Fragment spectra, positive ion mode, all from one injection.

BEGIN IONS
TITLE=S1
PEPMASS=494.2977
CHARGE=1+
109.0649 3
126.0914 5 C7H12NO+
206.1178 4 C12H16NO2+
207.1495 2
215.1393 31 C10H19N2O3+
235.1443 9 C13H19N2O2+
243.1341 13 C11H19N2O4+
252.1708 100 C13H22N3O2+
253.1745 9
280.1655 4
351.2394 5 C18H31N4O3+ (loss of C6H9NO3)
377.2186 6 C19H29N4O4+ (loss of C5H11NO2)
END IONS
[M+H]+ of C24H39N5O6; a weak lead is syringolin A, CC(C)C1C=CC(=O)NCCC=CC(NC(=O)C(NC(=O)NC(C(=O)O)C(C)C)C(C)C)C(=O)N1 or something close to it. Likely class: Carboxylic acids and derivatives. tR 202 s.
Chance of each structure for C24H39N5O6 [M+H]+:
  syringolin A, CC(C)C1C=CC(=O)NCCC=CC(NC(=O)C(NC(=O)NC(C(=O)O)C(C)C)C(C)C)C(=O)N1 0.64
  other 0.36

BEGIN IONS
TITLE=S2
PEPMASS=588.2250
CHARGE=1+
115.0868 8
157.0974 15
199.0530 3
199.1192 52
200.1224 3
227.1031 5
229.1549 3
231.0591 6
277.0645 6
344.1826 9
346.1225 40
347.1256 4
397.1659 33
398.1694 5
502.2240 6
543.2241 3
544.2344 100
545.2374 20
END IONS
Neutral losses: CO2 to 544.2344. Low-mass fragments fit 157.0974 C7H13N2O2+, 115.0868 C5H11N2O+. No confident formula. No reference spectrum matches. tR 204 s.

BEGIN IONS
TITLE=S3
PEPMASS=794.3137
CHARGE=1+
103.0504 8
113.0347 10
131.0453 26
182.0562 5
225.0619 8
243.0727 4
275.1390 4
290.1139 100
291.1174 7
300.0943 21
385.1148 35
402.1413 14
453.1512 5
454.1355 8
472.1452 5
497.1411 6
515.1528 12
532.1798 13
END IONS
Low-mass fragments fit 113.0347 C4H5N2O2+, 103.0504 C3H7N2O2+. No confident formula. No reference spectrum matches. tR 205 s.

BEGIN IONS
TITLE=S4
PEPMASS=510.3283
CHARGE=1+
126.0914 5 C7H12NO+
129.1023 16 C6H13N2O+
192.1384 4 C12H18NO+
209.1651 4
229.1550 23 C11H21N2O3+
236.1761 7 C13H22N3O+
237.1599 4
242.1867 4
252.1710 3
253.1746 3
254.1866 100 C13H24N3O2+
255.1902 8
257.1499 7 C12H21N2O4+
268.1659 9 C13H22N3O3+
282.1816 10 C14H24N3O3+
332.2338 3
367.2709 8 C19H35N4O3+ (loss of C6H9NO3)
393.2502 14 C20H33N4O4+ (loss of C5H11NO2)
END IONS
[M+H]+ of C25H43N5O6; a weak lead is Syringolin H, CCC(C)C(NC(=O)NC(C(=O)O)C(C)C)C(=O)NC1CCCCNC(=O)C=CC(C(C)C)NC1=O or something close to it. Likely class: Carboxylic acids and derivatives. tR 218 s.
Chance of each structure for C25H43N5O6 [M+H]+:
  Syringolin H, CCC(C)C(NC(=O)NC(C(=O)O)C(C)C)C(=O)NC1CCCCNC(=O)C=CC(C(C)C)NC1=O 0.30
  other 0.70

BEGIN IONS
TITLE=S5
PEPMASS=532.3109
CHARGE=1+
229.1548 8 C11H21N2O3+
279.1341 2
375.2369 15 C18H32N4NaO3+ (loss of C7H11NO3)
400.2030 4
401.2163 100 C19H30N4NaO4+ (loss of C6H13NO2)
402.2194 15
415.2315 4 C20H32N4NaO4+ (loss of C5H11NO2)
532.3111 14 C25H43N5NaO6+ (precursor)
END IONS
Likely formula C25H43N5O6 ([M+Na]+, ion C25H43N5NaO6+). Likely class: Carboxylic acids and derivatives. tR 221 s.
Chance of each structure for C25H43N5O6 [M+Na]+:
  Syringolin E, CCC(C)C(NC(=O)NC(C(=O)NC1CCCCNC(=O)C=CC(C(C)C)NC1=O)C(C)C)C(=O)O 0.10
  other 0.90

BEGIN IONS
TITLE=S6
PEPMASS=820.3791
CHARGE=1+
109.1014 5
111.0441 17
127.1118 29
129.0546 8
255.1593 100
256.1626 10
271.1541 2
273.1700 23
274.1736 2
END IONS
Low-mass fragments fit 129.0546 C6H9O3+, 127.1118 C8H15O+, 111.0441 C6H7O2+. No confident formula. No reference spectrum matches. tR 223 s.

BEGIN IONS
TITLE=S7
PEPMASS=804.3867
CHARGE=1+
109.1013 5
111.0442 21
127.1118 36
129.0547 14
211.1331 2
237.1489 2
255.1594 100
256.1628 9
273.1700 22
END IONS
Low-mass fragments fit 129.0547 C6H9O3+, 127.1118 C8H15O+, 111.0442 C6H7O2+, 109.1013 C8H13+. No confident formula. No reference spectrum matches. tR 244 s.

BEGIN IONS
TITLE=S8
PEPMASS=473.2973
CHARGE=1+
101.0710 25 C4H9N2O+
143.0816 25 C6H11N2O2+
170.0925 10 C7H12N3O2+
175.0714 4 C6H11N2O4+
188.1031 100 C7H14N3O3+
189.1069 4
199.0711 3
222.0876 10 C10H12N3O3+
239.1142 35 C10H15N4O3+
240.1174 3
240.1959 3
258.2066 8 C14H28NO3+
268.1909 19 C15H26NO3+
281.1250 4
286.2011 4
299.1353 3
355.2231 9 C18H31N2O5+ (loss of C4H10N2O2)
437.2763 8 C22H37N4O5+ (loss of 2 H2O)
END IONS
Likely formula C22H40N4O7 ([M+H]+, ion C22H41N4O7+). tR 298 s.

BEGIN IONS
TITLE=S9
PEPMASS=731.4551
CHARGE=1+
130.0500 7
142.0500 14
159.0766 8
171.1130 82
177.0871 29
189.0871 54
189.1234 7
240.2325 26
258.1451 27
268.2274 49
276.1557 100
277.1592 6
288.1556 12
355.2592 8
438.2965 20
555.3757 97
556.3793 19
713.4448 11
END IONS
Neutral losses: H2O to 713.4448. Low-mass fragments fit 171.1130 C8H15N2O2+, 159.0766 C6H11N2O3+, 142.0500 C6H8NO3+, 130.0500 C5H8NO3+. Formula candidates: C34H63N6O11+ 0.22. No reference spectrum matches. tR 352 s.

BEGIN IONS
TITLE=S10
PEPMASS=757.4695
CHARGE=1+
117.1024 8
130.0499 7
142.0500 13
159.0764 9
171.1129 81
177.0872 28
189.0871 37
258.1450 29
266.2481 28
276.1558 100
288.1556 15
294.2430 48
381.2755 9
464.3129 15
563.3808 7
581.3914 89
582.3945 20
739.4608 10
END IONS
Neutral losses: H2O to 739.4608. Low-mass fragments fit 171.1129 C8H15N2O2+, 159.0764 C6H11N2O3+, 142.0500 C6H8NO3+, 130.0499 C5H8NO3+, 117.1024 C5H13N2O+. No confident formula. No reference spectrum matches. tR 377 s.

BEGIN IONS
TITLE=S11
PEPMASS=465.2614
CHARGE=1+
101.0598 10 C5H9O2+
107.0856 4 C8H11+
109.1013 6 C8H13+
111.0804 11 C7H11O+
113.0599 12 C6H9O2+
115.0755 8 C6H11O2+
121.1011 7 C9H13+
123.0806 13 C8H11O+
123.1167 5 C9H15+
139.0753 6 C8H11O2+
155.0105 28 C3H8O5P+
169.0859 5 C9H13O3+
219.2107 5 C16H27+
237.2214 6 C16H29O+
311.2584 100 C19H35O3+ (loss of C3H7O5P)
312.2617 13
325.2733 4 C20H37O3+ (loss of C2H5O5P)
447.2509 8 C22H40O7P+ (loss of H2O)
END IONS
A weak lead: LPG 16:1, C22H43O9P, [M+H-H2O]+. tR 434 s.

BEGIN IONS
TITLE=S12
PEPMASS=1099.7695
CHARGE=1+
242.1499 100 C11H20N3O3+
245.1860 13 C12H25N2O3+
256.2271 29 C15H30NO2+
284.2220 99 C16H30NO3+
296.1969 17 C15H26N3O3+
325.1871 23
355.2341 20
397.3062 50
414.3325 13 C22H44N3O4+
438.2712 35
456.2818 14
525.3647 55
558.3862 18
638.4487 52
721.4860 22
739.4962 15
799.5287 14 C38H71N8O10+
820.5541 18
END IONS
[M+NH4]+ of C54H99N9O13; a weak lead is Syringafactin A, CCCCCCCC(O)CC(=O)NC(CC(C)C)C(=O)NC(CC(C)C)C(=O)NC(CCC(N)=O)C(=O)NC(CC(C)C)C(=O)NC(C(=O)NC(C(=O)NC(CC(C)C)C(=O)NC(CC(C)C)C(=O)O)C(C)C)C(C)O or something close to it. tR 442 s.

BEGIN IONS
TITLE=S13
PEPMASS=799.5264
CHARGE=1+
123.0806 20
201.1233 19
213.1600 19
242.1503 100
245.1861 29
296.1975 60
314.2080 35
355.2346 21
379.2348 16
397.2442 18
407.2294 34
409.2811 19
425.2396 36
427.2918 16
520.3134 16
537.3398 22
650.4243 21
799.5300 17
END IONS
Low-mass fragments fit 123.0806 C8H11O+. No confident formula. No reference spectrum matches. tR 442 s.

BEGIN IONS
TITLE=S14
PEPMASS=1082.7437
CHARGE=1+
242.1501 97 C11H20N3O3+
245.1860 10 C12H25N2O3+
256.2273 36 C15H30NO2+
284.2223 100 C16H30NO3+
296.1973 14 C15H26N3O3+
314.2076 11 C15H28N3O4+
325.1871 24
355.2343 16
397.3065 45
414.3332 12
425.2392 11
438.2715 30
456.2821 12
508.3384 12
525.3653 40
558.3871 11
638.4493 37
721.4866 12
END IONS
[M+H]+ of C54H99N9O13; a weak lead is Syringafactin A, CCCCCCCC(O)CC(=O)NC(CC(C)C)C(=O)NC(CC(C)C)C(=O)NC(CCC(N)=O)C(=O)NC(CC(C)C)C(=O)NC(C(=O)NC(C(=O)NC(CC(C)C)C(=O)NC(CC(C)C)C(=O)O)C(C)C)C(C)O or something close to it. tR 447 s.

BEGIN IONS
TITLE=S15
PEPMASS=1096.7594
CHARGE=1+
215.1393 14 C10H19N2O3+
242.1501 100 C11H20N3O3+
245.1862 12 C12H25N2O3+
256.2273 33 C15H30NO2+
284.2222 98 C16H30NO3+
310.2127 24 C16H28N3O3+
325.1873 27
328.2234 11
355.2343 17
397.3064 45
414.3334 11
421.2447 14
438.2715 41
439.2516 11 C16H35N6O8+
456.2820 14
525.3651 39
638.4492 37
721.4865 18
END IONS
[M+H]+ of C55H101N9O13; a weak lead is Syringafactin C, CCCCCCCC(O)CC(=O)NC(CC(C)C)C(=O)NC(CC(C)C)C(=O)NC(CCC(N)=O)C(=O)NC(CC(C)C)C(=O)NC(C(=O)NC(C(=O)NC(CC(C)C)C(=O)NC(CC(C)C)C(=O)O)C(C)CC)C(C)O or something close to it. Likely class: Polypeptides. tR 449 s.

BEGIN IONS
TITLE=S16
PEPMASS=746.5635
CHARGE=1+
103.0389 3
109.1015 3
117.0910 3
123.0416 3
123.0805 4 C8H11O+
130.0865 2
131.0704 8 C6H11O3+
133.0860 100 C6H13O3+
134.0891 3
175.0965 2
177.1123 22 C8H17O4+
181.0838 2
221.1384 4
283.1754 2
525.4023 2
547.3303 2
604.5379 11
605.5417 6
END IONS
[M+NH4]+ of C37H76O13; a weak lead is CCCCCCCCCCCCCOCCOCCOCCOCCOCCOCCOCCOCCOCCOCCOCCOCCO or something close to it. Likely class: Organooxygen compounds. tR 476 s.
Chance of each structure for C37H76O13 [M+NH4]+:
  CCCCCCCCCCCCCOCCOCCOCCOCCOCCOCCOCCOCCOCCOCCOCCOCCO 0.35
  CC(C)CCCCCCCCCCOCCOCCOCCOCCOCCOCCOCCOCCOCCOCCOCCOCCO 0.06
  other 0.59

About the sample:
Species: Pseudomonas sp. GV054
Instrument: Q Exactive
Run details: extract: methanol-water (1:1); method: C18 reverse phase, positive mode, Q Exactive; strain: Pseudomonas sp. GV054; material: culture supernatant; medium: R2A
Project: Populus trees 153 microbial isolates
